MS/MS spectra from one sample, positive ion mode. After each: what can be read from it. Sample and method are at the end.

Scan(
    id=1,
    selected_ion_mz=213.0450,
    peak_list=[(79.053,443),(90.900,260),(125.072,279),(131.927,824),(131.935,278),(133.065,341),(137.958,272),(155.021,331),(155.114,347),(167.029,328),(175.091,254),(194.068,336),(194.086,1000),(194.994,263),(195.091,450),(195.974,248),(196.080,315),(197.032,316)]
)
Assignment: Low-mass fragments fit 125.072 C6H9N2O+. It comes off at 73 s.

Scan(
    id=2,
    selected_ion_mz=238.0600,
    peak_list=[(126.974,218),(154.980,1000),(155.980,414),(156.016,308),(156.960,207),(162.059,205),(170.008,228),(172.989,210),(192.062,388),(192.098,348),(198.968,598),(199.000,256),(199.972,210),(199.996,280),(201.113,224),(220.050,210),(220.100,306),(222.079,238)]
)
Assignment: Neutral losses: H2O to 220.050. Low-mass fragments fit 170.008 C6H4NO5+. It comes off at 78 s.

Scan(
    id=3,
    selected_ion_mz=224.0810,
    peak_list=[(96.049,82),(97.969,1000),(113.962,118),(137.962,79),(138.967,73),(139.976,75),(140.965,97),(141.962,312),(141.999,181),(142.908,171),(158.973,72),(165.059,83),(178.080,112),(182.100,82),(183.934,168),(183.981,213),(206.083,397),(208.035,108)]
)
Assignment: Reads as inorganic or metal-containing ion. A better scan would help confirm this. Confidence 0.76. It comes off at 73 s.

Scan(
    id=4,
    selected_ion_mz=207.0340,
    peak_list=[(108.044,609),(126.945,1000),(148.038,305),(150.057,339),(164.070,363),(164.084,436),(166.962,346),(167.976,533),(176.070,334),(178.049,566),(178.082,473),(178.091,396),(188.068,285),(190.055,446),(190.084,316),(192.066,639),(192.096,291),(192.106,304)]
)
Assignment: Unknown. It comes off at 77 s.

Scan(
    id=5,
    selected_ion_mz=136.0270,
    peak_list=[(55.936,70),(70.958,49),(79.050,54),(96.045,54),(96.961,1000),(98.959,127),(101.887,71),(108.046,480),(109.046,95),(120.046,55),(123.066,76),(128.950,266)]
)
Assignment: Reads as inorganic or metal-containing ion. Confidence 0.80. It comes off at 82 s.

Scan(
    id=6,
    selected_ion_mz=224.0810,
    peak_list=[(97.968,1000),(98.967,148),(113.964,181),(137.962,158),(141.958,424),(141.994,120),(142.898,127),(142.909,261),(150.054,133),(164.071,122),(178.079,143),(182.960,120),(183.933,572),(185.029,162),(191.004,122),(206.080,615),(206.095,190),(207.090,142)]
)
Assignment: Reads as inorganic or metal-containing ion. A better scan would help confirm this. Confidence 0.75. It comes off at 72 s.

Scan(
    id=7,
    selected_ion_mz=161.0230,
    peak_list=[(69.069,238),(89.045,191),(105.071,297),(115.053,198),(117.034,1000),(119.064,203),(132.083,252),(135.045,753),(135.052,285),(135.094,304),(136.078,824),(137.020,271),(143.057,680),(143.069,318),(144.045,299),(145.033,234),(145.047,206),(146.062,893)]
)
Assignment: Neutral losses: CO2 to 117.034. It comes off at 83 s.

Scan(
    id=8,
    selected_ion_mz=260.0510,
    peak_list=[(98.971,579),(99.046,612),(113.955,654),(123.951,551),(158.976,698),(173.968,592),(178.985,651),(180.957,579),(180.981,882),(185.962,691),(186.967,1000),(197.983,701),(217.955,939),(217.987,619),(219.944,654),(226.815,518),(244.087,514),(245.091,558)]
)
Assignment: Reads as inorganic or metal-containing ion. Confidence 0.65. It comes off at 71 s.

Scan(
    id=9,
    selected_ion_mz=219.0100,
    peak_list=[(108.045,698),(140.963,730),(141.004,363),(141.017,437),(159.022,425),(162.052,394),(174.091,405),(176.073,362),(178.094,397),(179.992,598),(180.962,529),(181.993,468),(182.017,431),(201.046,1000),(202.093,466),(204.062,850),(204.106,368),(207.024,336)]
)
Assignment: Neutral losses: C6H6 to 140.963. It comes off at 74 s.

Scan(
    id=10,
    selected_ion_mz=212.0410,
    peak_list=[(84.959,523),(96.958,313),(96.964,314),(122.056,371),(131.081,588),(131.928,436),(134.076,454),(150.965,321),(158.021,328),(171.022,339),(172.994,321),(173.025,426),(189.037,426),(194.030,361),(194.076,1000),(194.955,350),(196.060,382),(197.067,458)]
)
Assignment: Neutral losses: H2O to 194.030. It comes off at 71 s.

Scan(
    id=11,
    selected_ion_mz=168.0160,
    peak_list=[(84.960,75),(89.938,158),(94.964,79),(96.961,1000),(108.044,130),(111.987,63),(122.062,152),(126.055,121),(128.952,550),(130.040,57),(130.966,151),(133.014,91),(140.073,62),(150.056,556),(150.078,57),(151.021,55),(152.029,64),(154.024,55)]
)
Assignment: Unassigned. It comes off at 68 s.

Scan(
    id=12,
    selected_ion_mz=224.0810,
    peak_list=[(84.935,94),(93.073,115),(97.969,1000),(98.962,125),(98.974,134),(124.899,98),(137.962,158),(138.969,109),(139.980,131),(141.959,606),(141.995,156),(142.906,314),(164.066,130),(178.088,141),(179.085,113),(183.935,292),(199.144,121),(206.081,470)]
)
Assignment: Reads as inorganic or metal-containing ion. A better scan would help confirm this. Confidence 0.75. It comes off at 74 s.

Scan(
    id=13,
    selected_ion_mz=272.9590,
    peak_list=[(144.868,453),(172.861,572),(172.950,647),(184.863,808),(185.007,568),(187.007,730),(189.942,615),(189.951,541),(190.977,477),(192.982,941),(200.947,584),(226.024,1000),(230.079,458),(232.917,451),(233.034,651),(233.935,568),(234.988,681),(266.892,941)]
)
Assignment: Reads as inorganic or metal-containing ion. Confidence 0.65. It comes off at 72 s.

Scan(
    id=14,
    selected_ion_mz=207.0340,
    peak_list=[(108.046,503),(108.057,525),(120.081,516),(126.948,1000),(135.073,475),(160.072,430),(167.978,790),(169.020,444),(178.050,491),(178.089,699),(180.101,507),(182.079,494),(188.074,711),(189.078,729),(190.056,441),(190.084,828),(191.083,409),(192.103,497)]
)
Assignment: Unknown. It comes off at 77 s.

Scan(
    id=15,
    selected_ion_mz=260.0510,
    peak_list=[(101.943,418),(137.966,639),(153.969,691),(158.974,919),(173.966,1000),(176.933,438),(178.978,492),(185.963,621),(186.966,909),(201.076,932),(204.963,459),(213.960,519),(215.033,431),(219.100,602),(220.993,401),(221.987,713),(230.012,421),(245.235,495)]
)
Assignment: Reads as inorganic or metal-containing ion. Confidence 0.65. It comes off at 71 s.

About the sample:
Organism or sample type: Lecanicillium psalliotae
Acquired on: Xevo TQ MS
This injection: strain: H35; medium: coffee
Dataset: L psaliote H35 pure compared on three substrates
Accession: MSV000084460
